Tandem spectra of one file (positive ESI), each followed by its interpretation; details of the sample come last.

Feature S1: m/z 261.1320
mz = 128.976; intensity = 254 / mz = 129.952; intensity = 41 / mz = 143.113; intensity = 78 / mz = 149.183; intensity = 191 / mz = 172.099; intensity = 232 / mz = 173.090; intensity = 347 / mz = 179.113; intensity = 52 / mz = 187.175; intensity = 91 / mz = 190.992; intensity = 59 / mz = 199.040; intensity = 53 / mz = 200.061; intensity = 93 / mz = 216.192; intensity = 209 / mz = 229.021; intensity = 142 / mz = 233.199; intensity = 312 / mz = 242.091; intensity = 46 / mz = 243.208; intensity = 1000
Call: Best ion formula, uncertain: C10H22NaO6+. This scan alone may not settle the call. Some main peaks are unassigned, so the spectrum may be mixed. RT = 2.7 min

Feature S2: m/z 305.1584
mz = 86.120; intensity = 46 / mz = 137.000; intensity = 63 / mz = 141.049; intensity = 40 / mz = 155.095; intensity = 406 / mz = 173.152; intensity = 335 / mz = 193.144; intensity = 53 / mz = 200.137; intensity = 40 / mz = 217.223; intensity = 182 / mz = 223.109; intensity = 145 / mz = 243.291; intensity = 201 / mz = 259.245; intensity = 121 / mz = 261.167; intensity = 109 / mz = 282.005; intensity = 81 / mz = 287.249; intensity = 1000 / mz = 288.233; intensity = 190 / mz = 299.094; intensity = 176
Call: Best ion formula, uncertain: C12H26NaO7+. This ion alone may not settle the call. Some main peaks are unassigned, so the spectrum may be mixed. RT = 2.7 min

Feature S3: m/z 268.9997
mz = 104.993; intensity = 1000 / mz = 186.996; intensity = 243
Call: Probably not a sample metabolite as such: salt cluster ion, C6H9O6Na4+. RT = 2.7 min

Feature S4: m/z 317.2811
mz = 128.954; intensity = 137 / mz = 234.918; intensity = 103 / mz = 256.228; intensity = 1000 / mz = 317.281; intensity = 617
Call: C17H37N2O3+; most likely C17H36N2O3 as [M+H]+. No structure assigned. This scan alone may not settle the call. RT = 2.8 min.
Peaks: m/z 256.228 C15H30NO2+ loss of C2H7NO | m/z 317.281 precursor
Structure candidates for C17H36N2O3 [M+H]+, most likely first: O=C(CCCCCCCCCCCO)NCCCNCCO (in silico) (0.06) | CCCCCCCCCC(O)CC(=O)NCCCNCCO (in silico) (0.06) | not listed (0.88)

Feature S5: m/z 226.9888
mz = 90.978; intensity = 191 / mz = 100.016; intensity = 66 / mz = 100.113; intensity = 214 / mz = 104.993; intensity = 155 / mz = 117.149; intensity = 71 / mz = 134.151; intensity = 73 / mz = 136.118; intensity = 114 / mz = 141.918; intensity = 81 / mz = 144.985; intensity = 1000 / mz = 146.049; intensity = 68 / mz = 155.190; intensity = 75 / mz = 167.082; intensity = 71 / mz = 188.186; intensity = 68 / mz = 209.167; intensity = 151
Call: Probably not a sample metabolite as such: salt cluster ion, C4H7O5Na4+. RT = 2.8 min

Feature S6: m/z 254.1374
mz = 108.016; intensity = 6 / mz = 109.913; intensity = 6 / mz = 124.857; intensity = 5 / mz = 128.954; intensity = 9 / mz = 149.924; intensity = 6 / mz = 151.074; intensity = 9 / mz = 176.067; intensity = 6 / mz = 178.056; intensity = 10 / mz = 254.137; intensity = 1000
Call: Best ion formula, uncertain: C11H21NNaO4+. This ion alone may not settle the call. RT = 2.8 min

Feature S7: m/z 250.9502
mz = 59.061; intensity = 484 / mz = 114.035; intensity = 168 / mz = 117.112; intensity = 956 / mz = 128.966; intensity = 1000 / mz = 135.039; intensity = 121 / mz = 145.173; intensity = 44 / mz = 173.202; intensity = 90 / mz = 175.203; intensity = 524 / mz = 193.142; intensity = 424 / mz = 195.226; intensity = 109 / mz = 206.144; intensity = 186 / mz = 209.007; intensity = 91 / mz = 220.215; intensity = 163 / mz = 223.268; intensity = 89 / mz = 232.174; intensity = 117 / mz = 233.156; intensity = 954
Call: Best ion formula, uncertain: C7H2Cl2N4NaO+. This scan alone may not settle the call. Some main peaks are unassigned, so the spectrum may be mixed. RT = 2.8 min

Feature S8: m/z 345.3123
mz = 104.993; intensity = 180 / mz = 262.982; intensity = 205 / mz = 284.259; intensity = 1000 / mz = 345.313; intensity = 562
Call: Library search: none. Tentative formulas, best first: C19H41N2O3+ (37% of fragment height). RT = 2.9 min

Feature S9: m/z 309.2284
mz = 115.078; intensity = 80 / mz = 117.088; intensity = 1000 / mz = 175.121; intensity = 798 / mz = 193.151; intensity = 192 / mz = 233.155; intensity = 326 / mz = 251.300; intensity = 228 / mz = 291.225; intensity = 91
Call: Best ion formula, uncertain: C15H33O6+. This scan alone may not settle the call. Some main peaks are unassigned, so the spectrum may be mixed. RT = 3.0 min

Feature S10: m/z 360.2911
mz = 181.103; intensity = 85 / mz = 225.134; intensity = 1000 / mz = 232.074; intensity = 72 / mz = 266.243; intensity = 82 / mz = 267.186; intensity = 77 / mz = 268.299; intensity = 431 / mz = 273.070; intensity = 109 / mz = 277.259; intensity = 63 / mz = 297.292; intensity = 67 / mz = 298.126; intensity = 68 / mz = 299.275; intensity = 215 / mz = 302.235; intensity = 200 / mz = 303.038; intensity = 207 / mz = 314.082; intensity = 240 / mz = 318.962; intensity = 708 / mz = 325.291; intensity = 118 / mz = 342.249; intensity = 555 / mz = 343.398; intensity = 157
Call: Composition C23H38NO2+; not identified further. This scan alone may not settle the call. Some main peaks are unassigned, so the spectrum may be mixed. RT = 3.0 min

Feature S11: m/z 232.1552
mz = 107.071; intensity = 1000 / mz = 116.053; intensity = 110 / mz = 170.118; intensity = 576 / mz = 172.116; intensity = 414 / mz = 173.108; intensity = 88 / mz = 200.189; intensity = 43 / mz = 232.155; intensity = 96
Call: Composition C11H22NO4+; not identified further. This scan alone may not settle the call. RT = 3.1 min.
Peaks: m/z 107.071 C4H11O3+ | m/z 170.118 C9H16NO2+ loss of C2H6O2 | m/z 232.155 precursor

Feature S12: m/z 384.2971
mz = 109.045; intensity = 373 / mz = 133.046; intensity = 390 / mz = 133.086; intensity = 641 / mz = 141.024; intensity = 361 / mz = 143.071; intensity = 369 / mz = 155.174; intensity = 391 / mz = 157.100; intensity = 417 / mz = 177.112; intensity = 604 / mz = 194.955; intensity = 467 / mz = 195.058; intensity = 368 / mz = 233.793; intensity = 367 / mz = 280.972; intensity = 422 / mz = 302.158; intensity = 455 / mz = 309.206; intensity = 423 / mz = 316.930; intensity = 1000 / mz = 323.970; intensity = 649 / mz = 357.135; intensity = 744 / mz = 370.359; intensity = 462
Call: Composition C18H42NO7+; not identified further. This scan alone may not settle the call. Some main peaks are unassigned, so the spectrum may be mixed. RT = 3.1 min

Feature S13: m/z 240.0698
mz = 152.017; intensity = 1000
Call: Best ion formula, uncertain: C11H14NO3S+. This scan alone may not settle the call. RT = 3.1 min.
Peaks: m/z 152.017 C7H6NOS+ loss of C4H8O2

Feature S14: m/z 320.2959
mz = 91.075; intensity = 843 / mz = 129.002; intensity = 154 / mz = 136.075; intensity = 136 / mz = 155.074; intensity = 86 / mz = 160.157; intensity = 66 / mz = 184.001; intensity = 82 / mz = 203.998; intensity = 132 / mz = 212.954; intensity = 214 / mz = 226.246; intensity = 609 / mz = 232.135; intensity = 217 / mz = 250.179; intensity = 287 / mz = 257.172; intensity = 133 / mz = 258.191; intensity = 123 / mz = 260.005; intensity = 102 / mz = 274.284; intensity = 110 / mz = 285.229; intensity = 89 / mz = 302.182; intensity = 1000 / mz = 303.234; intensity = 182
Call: Best ion formula, uncertain: C21H38NO+. This scan alone may not settle the call. Some main peaks are unassigned, so the spectrum may be mixed. RT = 3.2 min

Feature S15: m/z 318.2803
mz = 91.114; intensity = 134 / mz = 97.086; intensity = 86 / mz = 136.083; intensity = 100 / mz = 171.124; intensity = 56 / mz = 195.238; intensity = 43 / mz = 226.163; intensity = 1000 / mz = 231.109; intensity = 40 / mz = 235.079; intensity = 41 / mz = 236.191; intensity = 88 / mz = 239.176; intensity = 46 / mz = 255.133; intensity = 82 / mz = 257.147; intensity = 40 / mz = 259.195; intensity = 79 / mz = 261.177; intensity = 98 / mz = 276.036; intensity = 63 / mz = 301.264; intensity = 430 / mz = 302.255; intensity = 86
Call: Best ion formula, uncertain: C21H36NO+. Some main peaks are unassigned, so the spectrum may be mixed. RT = 3.2 min

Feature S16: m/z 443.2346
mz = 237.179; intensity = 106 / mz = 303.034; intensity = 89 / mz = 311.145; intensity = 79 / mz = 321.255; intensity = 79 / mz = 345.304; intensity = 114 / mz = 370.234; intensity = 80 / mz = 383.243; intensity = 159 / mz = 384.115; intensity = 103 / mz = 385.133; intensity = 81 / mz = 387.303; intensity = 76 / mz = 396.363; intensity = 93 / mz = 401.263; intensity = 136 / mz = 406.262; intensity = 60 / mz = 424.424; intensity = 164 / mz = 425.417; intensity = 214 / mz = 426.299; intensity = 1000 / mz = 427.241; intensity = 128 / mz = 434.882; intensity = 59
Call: Best ion formula, uncertain: C28H31N2O3+. This scan alone may not settle the call. Some main peaks are unassigned, so the spectrum may be mixed. RT = 3.3 min

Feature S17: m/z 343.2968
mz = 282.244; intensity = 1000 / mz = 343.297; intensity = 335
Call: Best ion formula, uncertain: C19H39N2O3+. RT = 3.3 min.
Peaks: m/z 282.244 C17H32NO2+ loss of C2H7NO | m/z 343.297 precursor

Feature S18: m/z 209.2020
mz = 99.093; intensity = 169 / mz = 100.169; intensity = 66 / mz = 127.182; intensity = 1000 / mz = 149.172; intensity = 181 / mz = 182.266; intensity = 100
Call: Best ion formula, uncertain: C13H25N2+. This scan alone may not settle the call. Some main peaks are unassigned, so the spectrum may be mixed. RT = 3.3 min

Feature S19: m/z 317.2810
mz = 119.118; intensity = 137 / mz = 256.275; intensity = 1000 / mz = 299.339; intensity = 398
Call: Composition C17H37N2O3+; not identified further. This scan alone may not settle the call. RT = 3.3 min

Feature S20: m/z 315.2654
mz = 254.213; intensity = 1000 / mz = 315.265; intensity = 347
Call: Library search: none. Tentative formulas, best first: C17H35N2O3+ (50% of fragment height). RT = 3.3 min

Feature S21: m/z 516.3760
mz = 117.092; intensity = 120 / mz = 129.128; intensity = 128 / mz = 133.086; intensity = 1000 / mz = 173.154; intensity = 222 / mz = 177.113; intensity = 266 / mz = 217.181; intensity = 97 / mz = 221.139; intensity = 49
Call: [M+NH4]+ of C24H50O10; best candidate, uncertain: CCCCCCOCCOCCOCCOCCOCCOCCOCCOCCOCCO. Class: Organooxygen compounds. RT = 3.5 min.
Peaks: m/z 117.092 C6H13O2+ | m/z 129.128 C8H17O+ | m/z 133.086 C6H13O3+ | m/z 173.154 C10H21O2+ | m/z 177.113 C8H17O4+ | m/z 217.181 C12H25O3+ | m/z 221.139 C10H21O5+
Structure candidates for C24H50O10 [M+NH4]+, most likely first: CCCCCCOCCOCCOCCOCCOCCOCCOCCOCCOCCO (0.62) | CCC(C)CCOCCOCCOCCOCCOCCOCCOCCOCCOCCO (in silico) (0.03) | not listed (0.35)

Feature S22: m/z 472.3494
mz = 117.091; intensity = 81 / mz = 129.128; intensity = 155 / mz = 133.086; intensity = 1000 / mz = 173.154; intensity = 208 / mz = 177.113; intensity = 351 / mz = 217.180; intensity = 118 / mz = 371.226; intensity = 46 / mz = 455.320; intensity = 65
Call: [M+NH4]+ of C22H46O9; best candidate, uncertain: CCCCCCOCCOCCOCCOCCOCCOCCOCCOCCO. Class: Organooxygen compounds. RT = 3.5 min.
Peaks: m/z 117.091 C6H13O2+ | m/z 129.128 C8H17O+ | m/z 133.086 C6H13O3+ | m/z 173.154 C10H21O2+ | m/z 177.113 C8H17O4+ | m/z 217.180 C12H25O3+
Structure candidates for C22H46O9 [M+NH4]+, most likely first: CCCCCCOCCOCCOCCOCCOCCOCCOCCOCCO (0.65) | CCC(C)CCOCCOCCOCCOCCOCCOCCOCCOCCO (0.08) | not listed (0.27)

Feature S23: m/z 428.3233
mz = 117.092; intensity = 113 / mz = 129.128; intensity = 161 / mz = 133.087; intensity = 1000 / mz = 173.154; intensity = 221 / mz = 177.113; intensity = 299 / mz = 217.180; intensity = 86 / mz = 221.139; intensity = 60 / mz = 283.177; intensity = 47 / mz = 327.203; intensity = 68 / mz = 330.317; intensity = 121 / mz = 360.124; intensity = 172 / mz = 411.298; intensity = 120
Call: [M+NH4]+ of C20H42O8; best candidate, uncertain: CCCCCCOCCOCCOCCOCCOCCOCCOCCO. Class: Organooxygen compounds. RT = 3.5 min.
Peaks: m/z 117.092 C6H13O2+ | m/z 129.128 C8H17O+ | m/z 133.087 C6H13O3+ | m/z 173.154 C10H21O2+ | m/z 177.113 C8H17O4+ | m/z 217.180 C12H25O3+ | m/z 221.139 C10H21O5+ | m/z 327.203 C14H31O8+
Structure candidates for C20H42O8 [M+NH4]+, most likely first: CCCCCCOCCOCCOCCOCCOCCOCCOCCO (0.50) | CCC(C)CCOCCOCCOCCOCCOCCOCCOCCO (0.10) | CC(C)(C)CCOCCOCCOCCOCCOCCOCCOCCO (0.06) | CCCC(C)COCCOCCOCCOCCOCCOCCOCCO (0.03) | not listed (0.31)

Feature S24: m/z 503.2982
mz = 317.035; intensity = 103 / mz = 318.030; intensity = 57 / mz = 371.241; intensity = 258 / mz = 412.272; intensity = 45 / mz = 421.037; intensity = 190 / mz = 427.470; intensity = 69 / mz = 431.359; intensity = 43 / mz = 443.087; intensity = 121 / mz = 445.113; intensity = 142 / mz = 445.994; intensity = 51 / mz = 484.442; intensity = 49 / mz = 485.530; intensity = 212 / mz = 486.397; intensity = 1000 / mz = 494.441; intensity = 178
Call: Best ion formula, uncertain: C24H43N2O9+. This ion alone may not settle the call. Some main peaks are unassigned, so the spectrum may be mixed. RT = 3.5 min

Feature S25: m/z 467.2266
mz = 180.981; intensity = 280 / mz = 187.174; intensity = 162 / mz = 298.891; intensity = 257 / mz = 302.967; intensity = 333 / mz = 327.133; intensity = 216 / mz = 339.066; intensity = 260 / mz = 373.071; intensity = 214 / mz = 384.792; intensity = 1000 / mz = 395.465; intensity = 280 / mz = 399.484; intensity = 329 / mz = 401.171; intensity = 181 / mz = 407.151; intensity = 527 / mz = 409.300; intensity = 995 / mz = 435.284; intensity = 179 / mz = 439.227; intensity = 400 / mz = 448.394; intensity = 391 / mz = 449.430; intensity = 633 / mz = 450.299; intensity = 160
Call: Best ion formula, uncertain: C22H36NaO9+. This ion alone may not settle the call. Some main peaks are unassigned, so the spectrum may be mixed. RT = 3.6 min

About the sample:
Sample origin: Homo sapiens
Acquired on: LTQ Orbitrap Velos
Time: 48 h
Strain: HEK293T
Treatment: viral protein M plasmid
Material: cells
Study: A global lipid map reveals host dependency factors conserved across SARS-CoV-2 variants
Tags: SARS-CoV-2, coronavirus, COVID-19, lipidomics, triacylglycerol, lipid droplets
